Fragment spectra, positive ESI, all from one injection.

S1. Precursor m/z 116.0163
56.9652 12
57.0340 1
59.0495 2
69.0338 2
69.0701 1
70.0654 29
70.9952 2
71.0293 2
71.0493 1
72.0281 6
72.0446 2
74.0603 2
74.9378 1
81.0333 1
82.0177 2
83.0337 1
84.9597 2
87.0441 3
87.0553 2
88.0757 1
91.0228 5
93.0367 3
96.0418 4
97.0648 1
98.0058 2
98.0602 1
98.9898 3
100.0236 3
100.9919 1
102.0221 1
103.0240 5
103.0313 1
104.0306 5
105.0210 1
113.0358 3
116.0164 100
Ion formula probably C4H6NOS+. Retention 27 s.

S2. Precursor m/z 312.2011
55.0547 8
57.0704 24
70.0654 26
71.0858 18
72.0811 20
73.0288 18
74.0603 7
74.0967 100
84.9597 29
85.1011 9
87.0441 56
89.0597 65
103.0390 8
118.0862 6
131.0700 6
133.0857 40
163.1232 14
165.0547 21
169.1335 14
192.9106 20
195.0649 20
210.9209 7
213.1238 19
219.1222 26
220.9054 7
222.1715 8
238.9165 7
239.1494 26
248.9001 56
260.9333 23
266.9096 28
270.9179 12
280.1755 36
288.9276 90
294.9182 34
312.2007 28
Ion formula probably C13H30NO7+. Retention 43 s.
Peaks: m/z 312.2007 C13H30NO7+ (precursor); m/z 280.1755 C12H26NO6+ (loss of CH4O); m/z 239.1494 C10H23O6+ (loss of C3H7NO); m/z 219.1222 C10H19O5+ (loss of C3H11NO2); m/z 165.0547 C9H9O3+; m/z 131.0700 C6H11O3+; m/z 103.0390 C4H7O3+; m/z 89.0597 C4H9O2+; m/z 87.0441 C4H7O2+; m/z 85.1011 C6H13+; m/z 73.0288 C3H5O2+; m/z 71.0858 C5H11+; m/z 57.0704 C4H9+; m/z 55.0547 C4H7+

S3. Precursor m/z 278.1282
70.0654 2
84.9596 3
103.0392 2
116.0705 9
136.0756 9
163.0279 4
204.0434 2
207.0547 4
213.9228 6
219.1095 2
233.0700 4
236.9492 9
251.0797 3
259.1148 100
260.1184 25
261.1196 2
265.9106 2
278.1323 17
By mass alone: 136.0756 C8H10NO+, 116.0705 C5H10NO2+. Formula: undetermined. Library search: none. Retention 50 s.

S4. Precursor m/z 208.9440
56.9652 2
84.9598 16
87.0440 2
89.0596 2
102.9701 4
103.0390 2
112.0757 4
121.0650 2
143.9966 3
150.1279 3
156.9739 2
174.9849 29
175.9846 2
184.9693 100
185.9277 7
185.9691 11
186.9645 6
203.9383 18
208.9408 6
Likely inorganic or metal-containing ion. Retention 53 s.

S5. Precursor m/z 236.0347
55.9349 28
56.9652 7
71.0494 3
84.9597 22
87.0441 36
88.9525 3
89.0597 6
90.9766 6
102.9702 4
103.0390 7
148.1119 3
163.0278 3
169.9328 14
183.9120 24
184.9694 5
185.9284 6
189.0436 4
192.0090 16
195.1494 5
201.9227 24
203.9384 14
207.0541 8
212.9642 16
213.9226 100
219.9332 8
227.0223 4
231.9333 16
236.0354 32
Likely inorganic or metal-containing ion. Retention 95 s.

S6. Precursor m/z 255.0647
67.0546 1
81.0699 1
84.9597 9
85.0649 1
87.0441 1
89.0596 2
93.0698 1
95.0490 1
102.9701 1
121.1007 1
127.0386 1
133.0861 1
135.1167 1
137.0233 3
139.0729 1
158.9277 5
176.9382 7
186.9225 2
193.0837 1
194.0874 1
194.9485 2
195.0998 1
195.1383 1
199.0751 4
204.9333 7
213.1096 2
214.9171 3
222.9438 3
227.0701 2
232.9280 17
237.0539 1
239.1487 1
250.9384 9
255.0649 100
Likely inorganic or metal-containing ion. Retention 219 s.

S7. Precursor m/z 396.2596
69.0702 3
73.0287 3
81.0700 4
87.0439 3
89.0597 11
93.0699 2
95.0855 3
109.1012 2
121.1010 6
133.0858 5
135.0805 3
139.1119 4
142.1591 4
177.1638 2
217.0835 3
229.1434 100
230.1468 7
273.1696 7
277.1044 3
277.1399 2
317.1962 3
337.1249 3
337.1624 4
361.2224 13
Neutral losses: H2O + NH3 to 361.2224. By mass alone: 121.1010 C9H13+, 89.0597 C4H9O2+. Formula candidates: C18H38NO8+ (56% of fragment height). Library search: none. Retention 246 s.

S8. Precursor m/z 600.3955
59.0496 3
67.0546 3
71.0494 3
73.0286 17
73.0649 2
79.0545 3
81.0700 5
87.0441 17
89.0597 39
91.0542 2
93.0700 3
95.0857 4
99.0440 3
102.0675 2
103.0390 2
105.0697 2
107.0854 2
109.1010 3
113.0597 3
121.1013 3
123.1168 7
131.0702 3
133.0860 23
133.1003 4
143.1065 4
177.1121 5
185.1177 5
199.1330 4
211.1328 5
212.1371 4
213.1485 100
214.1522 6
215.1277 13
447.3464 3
Ion formula probably C32H55N3NaO6+. This ion alone may not settle the call. Retention 266 s.
Peaks: m/z 215.1277 C11H19O4+; m/z 213.1485 C12H21O3+; m/z 211.1328 C12H19O3+; m/z 185.1177 C10H17O3+; m/z 123.1168 C9H15+; m/z 87.0441 C4H7O2+; m/z 81.0700 C6H9+; m/z 73.0286 C3H5O2+

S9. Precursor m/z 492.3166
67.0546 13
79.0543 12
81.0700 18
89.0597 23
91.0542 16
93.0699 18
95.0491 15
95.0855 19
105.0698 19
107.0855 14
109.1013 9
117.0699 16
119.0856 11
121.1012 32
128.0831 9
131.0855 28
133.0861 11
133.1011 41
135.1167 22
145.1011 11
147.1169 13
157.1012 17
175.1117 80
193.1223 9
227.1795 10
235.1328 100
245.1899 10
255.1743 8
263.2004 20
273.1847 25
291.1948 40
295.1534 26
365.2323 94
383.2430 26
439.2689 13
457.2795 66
Neutral losses: H2O + NH3 to 457.2795. By mass alone: 157.1012 C12H13+, 147.1169 C11H15+, 145.1011 C11H13+, 135.1167 C10H15+, 131.0855 C10H11+, 121.1012 C9H13+, 119.0856 C9H11+, 117.0699 C9H9+, 109.1013 C8H13+, 107.0855 C8H11+, 105.0698 C8H9+, 95.0855 C7H11+, 95.0491 C6H7O+, 93.0699 C7H9+, 91.0542 C7H7+, 89.0597 C4H9O2+, 81.0700 C6H9+, 79.0543 C6H7+, 67.0546 C5H7+. Formula: undetermined. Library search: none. Retention 274 s.

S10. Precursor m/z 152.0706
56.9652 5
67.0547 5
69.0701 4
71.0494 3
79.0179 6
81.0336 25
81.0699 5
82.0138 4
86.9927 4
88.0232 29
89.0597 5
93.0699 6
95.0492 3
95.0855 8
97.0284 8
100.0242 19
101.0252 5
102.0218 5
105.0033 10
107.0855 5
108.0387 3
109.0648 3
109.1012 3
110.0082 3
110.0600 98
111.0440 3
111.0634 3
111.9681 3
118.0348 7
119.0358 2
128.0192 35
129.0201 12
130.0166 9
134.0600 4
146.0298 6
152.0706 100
Tentatively Acetaminophen, CC(=O)Nc1ccc(O)cc1 or a related isomer (C8H9NO2, [M+H]+). Retention 277 s.
Candidates for C8H9NO2 [M+H]+, with the chance of each: Acetaminophen, CC(=O)Nc1ccc(O)cc1, p=0.26; none of these, p=0.74
Peaks: m/z 152.0706 C8H10NO2+ (precursor); m/z 134.0600 C8H8NO+ (loss of H2O); m/z 110.0600 C6H8NO+ (loss of C2H2O); m/z 97.0284 C5H5O2+ (loss of C3H5N); m/z 93.0699 C7H9+ (loss of CHNO2); m/z 81.0699 C6H9+ (loss of C2HNO2); m/z 81.0336 C5H5O+ (loss of C3H5NO); m/z 79.0179 C5H3O+ (loss of C3H7NO); m/z 69.0701 C5H9+ (loss of C3HNO2); m/z 67.0547 C5H7+ (loss of C3H3NO2)

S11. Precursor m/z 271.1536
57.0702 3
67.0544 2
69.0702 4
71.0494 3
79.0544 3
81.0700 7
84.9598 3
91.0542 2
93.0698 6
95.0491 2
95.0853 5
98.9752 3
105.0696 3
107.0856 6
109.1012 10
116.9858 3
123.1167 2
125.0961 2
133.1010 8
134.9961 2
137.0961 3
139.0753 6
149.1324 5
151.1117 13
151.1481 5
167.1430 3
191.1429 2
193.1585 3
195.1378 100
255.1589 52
Ion formula probably C14H23O5+. Retention 280 s.
Peaks: m/z 195.1378 C12H19O2+ (loss of C2H4O3); m/z 151.1481 C11H19+; m/z 151.1117 C10H15O+; m/z 149.1324 C11H17+; m/z 139.0753 C8H11O2+; m/z 109.1012 C8H13+; m/z 107.0856 C8H11+; m/z 95.0853 C7H11+; m/z 93.0698 C7H9+; m/z 81.0700 C6H9+

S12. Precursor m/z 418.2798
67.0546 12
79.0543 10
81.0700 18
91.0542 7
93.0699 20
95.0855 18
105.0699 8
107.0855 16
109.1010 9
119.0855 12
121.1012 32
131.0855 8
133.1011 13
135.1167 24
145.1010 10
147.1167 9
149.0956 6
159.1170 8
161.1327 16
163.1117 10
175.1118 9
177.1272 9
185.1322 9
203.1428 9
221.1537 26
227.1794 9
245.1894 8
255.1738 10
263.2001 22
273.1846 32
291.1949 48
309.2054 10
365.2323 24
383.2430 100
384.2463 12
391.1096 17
Tentatively the lipid MG 18:3;O3 (C21H36O7, [M+NH4]+). Retention 288 s.
Peaks: m/z 383.2430 C21H35O6+ (loss of H2O + NH3); m/z 365.2323 C21H33O5+ (loss of 2 H2O + NH3); m/z 309.2054 C18H29O4+; m/z 291.1949 C18H27O3+; m/z 273.1846 C18H25O2+; m/z 255.1738 C18H23O+; m/z 227.1794 C17H23+; m/z 221.1537 C14H21O2+; m/z 203.1428 C14H19O+; m/z 185.1322 C14H17+; m/z 177.1272 C12H17O+; m/z 175.1118 C12H15O+; m/z 163.1117 C11H15O+; m/z 161.1327 C12H17+; m/z 159.1170 C12H15+; m/z 149.0956 C10H13O+; m/z 147.1167 C11H15+; m/z 145.1010 C11H13+; m/z 135.1167 C10H15+; m/z 131.0855 C10H11+; m/z 121.1012 C9H13+; m/z 119.0855 C9H11+; m/z 109.1010 C8H13+; m/z 107.0855 C8H11+; m/z 105.0699 C8H9+; m/z 95.0855 C7H11+; m/z 93.0699 C7H9+; m/z 91.0542 C7H7+; m/z 81.0700 C6H9+; m/z 79.0543 C6H7+; m/z 67.0546 C5H7+

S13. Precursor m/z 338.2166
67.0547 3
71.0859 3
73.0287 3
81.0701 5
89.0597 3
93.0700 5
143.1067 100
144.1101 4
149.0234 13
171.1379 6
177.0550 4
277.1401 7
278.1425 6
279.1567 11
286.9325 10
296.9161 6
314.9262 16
By mass alone: 171.1379 C10H19O2+, 143.1067 C8H15O2+. Formula candidates: C15H32NO7+ (60% of fragment height). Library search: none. Retention 290 s.

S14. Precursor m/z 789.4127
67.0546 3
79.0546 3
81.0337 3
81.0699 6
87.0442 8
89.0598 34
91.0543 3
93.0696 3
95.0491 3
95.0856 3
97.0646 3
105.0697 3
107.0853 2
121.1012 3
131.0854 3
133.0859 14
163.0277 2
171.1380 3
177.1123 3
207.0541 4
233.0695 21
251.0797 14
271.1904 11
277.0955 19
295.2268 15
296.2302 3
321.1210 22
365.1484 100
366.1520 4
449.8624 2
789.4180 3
By mass alone: 89.0598 C4H9O2+, 87.0442 C4H7O2+, 81.0699 C6H9+. Formula: undetermined. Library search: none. Retention 312 s.

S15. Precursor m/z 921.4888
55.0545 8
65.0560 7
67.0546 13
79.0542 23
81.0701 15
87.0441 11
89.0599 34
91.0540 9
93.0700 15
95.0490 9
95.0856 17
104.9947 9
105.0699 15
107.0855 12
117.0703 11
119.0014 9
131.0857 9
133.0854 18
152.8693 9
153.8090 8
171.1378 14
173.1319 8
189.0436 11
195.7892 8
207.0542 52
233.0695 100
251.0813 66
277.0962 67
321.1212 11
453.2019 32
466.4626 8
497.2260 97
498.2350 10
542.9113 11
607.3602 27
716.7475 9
By mass alone: 173.1319 C13H17+, 171.1378 C10H19O2+, 131.0857 C10H11+, 117.0703 C9H9+, 107.0855 C8H11+, 105.0699 C8H9+, 95.0856 C7H11+, 95.0490 C6H7O+, 93.0700 C7H9+, 91.0540 C7H7+, 89.0599 C4H9O2+, 87.0441 C4H7O2+, 81.0701 C6H9+, 79.0542 C6H7+, 67.0546 C5H7+, 55.0545 C4H7+. Formula: undetermined. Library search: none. Retention 315 s.

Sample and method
Species: Homo sapiens
Instrument: Q Exactive
Study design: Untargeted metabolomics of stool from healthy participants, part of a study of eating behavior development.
Extract: ethanol-water (9:1)
Clinical group: healthy
Method: C18 RP-UHPLC, Q Exactive, positive mode
Material: stool
Study: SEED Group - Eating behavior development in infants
